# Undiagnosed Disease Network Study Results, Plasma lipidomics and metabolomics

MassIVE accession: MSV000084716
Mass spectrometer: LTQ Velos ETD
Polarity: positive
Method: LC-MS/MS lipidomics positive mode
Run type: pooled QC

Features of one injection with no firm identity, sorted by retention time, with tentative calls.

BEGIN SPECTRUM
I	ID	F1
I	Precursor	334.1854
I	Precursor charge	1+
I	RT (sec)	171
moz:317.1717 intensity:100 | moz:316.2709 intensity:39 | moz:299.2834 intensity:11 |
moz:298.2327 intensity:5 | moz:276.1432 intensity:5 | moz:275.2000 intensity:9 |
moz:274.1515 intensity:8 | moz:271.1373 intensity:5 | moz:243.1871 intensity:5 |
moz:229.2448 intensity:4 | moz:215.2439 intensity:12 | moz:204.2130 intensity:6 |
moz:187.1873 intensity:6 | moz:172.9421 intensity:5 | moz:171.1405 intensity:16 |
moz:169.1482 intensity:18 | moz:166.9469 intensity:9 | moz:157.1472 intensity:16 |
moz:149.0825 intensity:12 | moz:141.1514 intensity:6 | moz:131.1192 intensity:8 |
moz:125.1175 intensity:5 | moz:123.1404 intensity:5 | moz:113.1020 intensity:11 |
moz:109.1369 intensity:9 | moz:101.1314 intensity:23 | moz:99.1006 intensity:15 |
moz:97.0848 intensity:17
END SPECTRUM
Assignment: Composition C15H28NO7+; not identified further. This scan alone may not settle the call.

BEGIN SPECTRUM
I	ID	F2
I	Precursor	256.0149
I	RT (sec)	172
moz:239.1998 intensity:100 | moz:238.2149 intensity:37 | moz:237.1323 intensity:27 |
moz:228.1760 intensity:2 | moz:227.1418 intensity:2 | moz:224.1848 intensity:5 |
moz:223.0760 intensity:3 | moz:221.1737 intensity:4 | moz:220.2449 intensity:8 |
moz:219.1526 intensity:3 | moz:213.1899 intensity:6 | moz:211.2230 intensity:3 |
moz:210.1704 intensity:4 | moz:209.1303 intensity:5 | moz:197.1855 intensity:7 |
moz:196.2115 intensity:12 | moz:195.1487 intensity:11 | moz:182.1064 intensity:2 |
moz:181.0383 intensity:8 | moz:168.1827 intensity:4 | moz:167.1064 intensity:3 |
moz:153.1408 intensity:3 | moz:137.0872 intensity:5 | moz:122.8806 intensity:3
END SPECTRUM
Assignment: Tentative composition C9H8Cl2N5+.

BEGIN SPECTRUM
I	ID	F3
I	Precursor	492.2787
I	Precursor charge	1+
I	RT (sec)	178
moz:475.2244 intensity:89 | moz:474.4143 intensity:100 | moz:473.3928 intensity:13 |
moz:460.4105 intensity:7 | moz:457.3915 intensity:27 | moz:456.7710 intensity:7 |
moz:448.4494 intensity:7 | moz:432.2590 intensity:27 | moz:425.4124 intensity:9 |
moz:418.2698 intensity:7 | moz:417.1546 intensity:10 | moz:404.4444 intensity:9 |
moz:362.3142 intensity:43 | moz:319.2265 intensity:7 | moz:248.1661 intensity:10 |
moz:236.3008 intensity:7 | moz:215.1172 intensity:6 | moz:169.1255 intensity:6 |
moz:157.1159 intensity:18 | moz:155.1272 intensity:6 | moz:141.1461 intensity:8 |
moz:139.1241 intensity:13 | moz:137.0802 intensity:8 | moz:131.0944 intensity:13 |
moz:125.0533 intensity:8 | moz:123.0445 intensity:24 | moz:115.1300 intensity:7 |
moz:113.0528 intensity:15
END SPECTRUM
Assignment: Composition C23H42NO10+; not identified further. This scan alone may not settle the call.

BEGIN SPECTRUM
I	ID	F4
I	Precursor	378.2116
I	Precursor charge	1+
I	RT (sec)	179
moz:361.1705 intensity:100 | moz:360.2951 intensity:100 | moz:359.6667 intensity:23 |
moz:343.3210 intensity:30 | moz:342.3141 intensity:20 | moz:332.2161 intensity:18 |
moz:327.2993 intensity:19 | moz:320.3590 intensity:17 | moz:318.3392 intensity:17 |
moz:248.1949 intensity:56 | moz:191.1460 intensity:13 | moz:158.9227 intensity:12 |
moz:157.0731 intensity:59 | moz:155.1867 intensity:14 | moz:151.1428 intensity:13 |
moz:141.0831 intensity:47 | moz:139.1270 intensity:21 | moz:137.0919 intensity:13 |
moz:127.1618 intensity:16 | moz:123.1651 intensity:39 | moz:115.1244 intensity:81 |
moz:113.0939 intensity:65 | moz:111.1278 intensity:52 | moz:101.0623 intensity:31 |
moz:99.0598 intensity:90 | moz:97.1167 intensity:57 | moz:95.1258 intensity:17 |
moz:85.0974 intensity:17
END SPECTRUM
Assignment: Tentative composition C17H32NO8+. This scan alone may not settle the call. Some main peaks are unassigned, so the spectrum may be mixed.

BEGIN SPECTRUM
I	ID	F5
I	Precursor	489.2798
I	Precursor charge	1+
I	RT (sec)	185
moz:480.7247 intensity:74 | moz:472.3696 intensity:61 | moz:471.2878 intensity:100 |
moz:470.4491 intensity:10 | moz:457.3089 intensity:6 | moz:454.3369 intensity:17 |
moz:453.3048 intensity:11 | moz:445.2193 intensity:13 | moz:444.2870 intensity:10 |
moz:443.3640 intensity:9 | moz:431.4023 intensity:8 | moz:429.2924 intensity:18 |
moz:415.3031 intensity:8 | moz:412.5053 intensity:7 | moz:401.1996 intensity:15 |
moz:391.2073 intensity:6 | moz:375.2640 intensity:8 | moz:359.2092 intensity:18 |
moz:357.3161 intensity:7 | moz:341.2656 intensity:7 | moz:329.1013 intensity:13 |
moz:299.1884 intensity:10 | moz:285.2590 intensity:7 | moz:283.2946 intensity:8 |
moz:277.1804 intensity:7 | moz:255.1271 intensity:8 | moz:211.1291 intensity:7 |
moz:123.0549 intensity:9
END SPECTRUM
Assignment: Tentative composition C26H42NaO7+. This scan alone may not settle the call.

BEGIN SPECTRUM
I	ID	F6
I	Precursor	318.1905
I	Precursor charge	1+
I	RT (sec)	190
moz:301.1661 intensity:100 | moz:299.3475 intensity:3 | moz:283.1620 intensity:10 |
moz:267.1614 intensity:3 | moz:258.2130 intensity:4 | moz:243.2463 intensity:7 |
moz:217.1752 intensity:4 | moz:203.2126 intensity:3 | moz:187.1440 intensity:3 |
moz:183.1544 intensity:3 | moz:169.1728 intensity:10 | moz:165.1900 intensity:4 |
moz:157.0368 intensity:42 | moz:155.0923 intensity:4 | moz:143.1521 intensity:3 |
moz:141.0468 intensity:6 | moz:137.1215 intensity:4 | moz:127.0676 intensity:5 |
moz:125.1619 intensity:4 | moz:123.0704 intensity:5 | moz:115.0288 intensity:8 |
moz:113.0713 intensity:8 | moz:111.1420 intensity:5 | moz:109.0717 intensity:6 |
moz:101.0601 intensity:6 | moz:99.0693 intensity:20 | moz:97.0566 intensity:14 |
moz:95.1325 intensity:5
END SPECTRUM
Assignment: Tentative composition C15H28NO6+. This scan alone may not settle the call.

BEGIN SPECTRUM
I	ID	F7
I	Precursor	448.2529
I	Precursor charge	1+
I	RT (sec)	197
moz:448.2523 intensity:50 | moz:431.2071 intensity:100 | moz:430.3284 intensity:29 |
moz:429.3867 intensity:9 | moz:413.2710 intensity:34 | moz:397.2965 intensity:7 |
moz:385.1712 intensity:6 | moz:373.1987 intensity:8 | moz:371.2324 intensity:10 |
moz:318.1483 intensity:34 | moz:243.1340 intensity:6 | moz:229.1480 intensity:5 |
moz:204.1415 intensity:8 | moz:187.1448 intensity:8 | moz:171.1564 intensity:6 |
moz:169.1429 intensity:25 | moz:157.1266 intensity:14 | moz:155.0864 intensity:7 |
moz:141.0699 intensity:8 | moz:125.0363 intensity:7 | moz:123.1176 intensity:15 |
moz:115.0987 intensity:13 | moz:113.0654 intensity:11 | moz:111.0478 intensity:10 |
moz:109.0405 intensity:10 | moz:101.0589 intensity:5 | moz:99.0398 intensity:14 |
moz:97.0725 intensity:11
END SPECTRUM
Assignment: Tentative composition C21H38NO9+. This scan alone may not settle the call.

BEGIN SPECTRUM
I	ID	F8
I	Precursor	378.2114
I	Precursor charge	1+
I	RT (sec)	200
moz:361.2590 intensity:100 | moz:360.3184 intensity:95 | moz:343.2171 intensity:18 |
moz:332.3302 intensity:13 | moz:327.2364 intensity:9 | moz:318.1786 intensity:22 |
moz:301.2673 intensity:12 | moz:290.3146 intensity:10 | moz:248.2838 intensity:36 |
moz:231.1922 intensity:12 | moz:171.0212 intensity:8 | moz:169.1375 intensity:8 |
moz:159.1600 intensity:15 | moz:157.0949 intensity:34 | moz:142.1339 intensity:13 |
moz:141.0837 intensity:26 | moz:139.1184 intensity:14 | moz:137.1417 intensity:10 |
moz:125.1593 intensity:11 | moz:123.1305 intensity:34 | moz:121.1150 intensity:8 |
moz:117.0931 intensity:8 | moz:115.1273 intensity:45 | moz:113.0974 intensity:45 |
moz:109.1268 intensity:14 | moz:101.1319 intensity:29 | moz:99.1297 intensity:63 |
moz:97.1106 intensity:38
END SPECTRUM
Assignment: Tentative composition C17H32NO8+. This scan alone may not settle the call. Some main peaks are unassigned, so the spectrum may be mixed.

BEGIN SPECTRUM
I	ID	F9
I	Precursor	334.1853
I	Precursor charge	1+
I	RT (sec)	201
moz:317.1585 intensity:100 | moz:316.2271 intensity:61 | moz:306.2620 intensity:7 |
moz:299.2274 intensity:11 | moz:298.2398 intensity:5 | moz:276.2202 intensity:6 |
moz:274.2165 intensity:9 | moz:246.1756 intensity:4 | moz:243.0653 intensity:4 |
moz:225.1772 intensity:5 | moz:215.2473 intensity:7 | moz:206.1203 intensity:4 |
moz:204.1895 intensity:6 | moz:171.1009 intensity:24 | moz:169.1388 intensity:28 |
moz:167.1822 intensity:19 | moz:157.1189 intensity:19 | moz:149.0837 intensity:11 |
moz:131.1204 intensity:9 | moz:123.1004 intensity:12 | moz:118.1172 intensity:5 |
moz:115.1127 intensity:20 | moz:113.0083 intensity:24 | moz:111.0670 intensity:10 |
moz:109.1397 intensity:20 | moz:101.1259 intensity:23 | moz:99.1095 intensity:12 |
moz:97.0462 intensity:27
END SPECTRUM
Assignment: Composition C15H28NO7+; not identified further. This scan alone may not settle the call.

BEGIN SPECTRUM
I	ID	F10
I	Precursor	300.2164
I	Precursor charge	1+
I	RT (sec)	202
moz:300.2163 intensity:100 label:C16H30NO4+ (precursor) | moz:271.1441 intensity:1 | moz:146.1174 intensity:4 label:C7H16NO2+ |
moz:100.0753 intensity:1 label:C5H10NO+
END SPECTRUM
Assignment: Tentative composition C16H30NO4+. This scan alone may not settle the call.

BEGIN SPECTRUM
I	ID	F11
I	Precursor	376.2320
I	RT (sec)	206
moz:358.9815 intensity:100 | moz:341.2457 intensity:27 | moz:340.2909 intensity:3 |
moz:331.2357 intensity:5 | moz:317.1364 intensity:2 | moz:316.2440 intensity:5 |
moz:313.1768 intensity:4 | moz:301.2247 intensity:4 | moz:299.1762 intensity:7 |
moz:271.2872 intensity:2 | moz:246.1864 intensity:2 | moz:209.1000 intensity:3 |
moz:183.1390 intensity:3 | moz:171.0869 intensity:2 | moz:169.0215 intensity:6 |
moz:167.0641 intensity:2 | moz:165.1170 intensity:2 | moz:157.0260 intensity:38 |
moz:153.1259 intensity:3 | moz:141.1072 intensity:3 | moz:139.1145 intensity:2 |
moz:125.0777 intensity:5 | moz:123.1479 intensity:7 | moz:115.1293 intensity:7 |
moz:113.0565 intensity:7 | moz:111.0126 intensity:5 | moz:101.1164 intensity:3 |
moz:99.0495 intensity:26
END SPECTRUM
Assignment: Composition C18H34NO7+; not identified further. This scan alone may not settle the call. Some main peaks are unassigned, so the spectrum may be mixed.

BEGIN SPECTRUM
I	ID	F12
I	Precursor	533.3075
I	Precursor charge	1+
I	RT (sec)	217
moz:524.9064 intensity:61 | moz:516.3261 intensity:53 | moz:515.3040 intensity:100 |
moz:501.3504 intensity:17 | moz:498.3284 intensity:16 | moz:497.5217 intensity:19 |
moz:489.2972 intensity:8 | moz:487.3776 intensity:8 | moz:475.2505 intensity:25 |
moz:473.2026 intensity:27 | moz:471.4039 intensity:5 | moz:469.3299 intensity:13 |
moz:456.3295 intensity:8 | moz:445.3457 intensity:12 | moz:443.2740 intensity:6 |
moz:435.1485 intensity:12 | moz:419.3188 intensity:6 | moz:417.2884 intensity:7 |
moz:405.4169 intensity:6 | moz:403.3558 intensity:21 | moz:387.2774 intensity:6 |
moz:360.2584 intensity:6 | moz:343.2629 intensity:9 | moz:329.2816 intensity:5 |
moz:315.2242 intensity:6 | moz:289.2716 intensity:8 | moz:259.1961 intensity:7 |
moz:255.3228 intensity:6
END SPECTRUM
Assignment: Tentative composition C30H45O8+. This scan alone may not settle the call.

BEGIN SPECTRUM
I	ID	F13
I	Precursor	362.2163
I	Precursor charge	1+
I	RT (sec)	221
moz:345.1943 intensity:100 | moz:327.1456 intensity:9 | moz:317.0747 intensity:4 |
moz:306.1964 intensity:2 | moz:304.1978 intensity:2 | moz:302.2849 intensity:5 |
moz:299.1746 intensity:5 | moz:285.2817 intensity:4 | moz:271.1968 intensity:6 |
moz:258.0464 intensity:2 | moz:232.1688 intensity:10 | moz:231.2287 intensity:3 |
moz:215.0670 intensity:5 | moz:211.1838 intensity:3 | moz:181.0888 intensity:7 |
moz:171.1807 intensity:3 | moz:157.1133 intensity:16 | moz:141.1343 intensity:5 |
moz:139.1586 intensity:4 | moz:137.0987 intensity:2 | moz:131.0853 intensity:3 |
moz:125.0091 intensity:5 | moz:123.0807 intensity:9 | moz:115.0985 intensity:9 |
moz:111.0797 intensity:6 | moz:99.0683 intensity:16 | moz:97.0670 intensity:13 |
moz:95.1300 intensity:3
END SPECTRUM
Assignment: Composition C17H32NO7+; not identified further. This scan alone may not settle the call.

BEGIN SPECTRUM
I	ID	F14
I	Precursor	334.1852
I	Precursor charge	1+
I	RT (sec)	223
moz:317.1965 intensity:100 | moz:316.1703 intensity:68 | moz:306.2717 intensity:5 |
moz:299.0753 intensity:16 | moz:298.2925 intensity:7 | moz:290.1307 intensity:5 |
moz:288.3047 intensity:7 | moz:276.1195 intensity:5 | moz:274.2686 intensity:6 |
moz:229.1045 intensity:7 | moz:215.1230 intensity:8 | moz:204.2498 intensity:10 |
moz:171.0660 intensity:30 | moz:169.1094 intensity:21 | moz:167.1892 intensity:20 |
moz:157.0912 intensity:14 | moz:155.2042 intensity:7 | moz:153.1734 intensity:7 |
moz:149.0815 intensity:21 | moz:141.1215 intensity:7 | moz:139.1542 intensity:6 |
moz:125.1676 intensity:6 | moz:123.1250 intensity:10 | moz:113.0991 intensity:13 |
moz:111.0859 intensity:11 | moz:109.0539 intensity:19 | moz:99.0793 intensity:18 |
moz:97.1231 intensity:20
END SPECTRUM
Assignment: Composition C15H28NO7+; not identified further. This scan alone may not settle the call.

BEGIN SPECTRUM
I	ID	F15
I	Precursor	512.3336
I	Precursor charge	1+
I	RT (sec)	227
moz:503.3551 intensity:4 | moz:495.3070 intensity:16 label:C24H48O8P+ (loss of NH3) | moz:494.3239 intensity:100 label:C24H49NO7P+ (loss of H2O) |
moz:477.3382 intensity:2 | moz:382.2279 intensity:2 | moz:184.0398 intensity:26
END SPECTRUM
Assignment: Tentatively the lipid LPC 16:0;O (C24H50NO8P, [M+H]+). This scan alone may not settle the call.

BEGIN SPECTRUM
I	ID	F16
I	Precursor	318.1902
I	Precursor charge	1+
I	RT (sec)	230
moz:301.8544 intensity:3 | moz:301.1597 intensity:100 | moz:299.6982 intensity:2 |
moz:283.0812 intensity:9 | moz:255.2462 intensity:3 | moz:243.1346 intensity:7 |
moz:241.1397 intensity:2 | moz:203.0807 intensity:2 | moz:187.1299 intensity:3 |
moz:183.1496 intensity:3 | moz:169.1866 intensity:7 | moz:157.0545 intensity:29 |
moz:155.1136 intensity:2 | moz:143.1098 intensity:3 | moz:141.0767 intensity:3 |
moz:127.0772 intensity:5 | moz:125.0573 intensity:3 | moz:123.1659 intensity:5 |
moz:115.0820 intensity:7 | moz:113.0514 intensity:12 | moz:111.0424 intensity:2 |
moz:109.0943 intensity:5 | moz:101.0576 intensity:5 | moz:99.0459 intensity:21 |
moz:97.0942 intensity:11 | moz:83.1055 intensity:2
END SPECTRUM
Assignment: Tentative composition C15H28NO6+. This scan alone may not settle the call.

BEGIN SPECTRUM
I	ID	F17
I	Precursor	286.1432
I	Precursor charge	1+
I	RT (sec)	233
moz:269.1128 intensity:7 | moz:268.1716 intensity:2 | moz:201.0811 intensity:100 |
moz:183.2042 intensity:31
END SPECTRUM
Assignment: Tentative composition C17H20NO3+. This scan alone may not settle the call.

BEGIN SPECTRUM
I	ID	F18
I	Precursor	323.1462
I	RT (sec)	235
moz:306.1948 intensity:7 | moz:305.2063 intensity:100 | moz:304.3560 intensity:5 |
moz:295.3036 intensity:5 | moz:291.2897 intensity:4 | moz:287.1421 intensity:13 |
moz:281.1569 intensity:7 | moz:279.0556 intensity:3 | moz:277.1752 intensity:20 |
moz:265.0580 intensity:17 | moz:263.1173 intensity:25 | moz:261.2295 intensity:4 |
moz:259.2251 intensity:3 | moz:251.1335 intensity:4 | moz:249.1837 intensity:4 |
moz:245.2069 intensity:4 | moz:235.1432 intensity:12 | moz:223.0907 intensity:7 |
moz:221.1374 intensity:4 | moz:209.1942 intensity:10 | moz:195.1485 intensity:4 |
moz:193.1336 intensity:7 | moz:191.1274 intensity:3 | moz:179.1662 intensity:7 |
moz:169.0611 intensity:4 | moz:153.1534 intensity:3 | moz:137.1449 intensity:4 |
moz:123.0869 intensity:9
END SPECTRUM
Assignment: Tentative composition C15H24NaO6+. Another ion of the same compound would help confirm this.

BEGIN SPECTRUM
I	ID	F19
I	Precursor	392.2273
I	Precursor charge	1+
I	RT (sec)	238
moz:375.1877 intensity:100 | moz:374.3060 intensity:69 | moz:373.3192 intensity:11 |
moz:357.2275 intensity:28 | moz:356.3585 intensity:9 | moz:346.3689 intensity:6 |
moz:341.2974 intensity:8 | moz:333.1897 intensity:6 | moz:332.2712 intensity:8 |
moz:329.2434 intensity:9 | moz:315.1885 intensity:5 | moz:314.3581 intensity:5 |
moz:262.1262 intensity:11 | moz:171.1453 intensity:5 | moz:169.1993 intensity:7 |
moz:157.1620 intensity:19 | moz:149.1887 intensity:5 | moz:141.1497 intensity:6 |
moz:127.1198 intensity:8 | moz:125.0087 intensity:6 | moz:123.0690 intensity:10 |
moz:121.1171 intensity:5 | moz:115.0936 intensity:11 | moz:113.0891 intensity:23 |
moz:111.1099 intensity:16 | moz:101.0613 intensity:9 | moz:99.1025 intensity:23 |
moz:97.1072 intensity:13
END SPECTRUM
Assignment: Tentative composition C18H34NO8+. This scan alone may not settle the call.
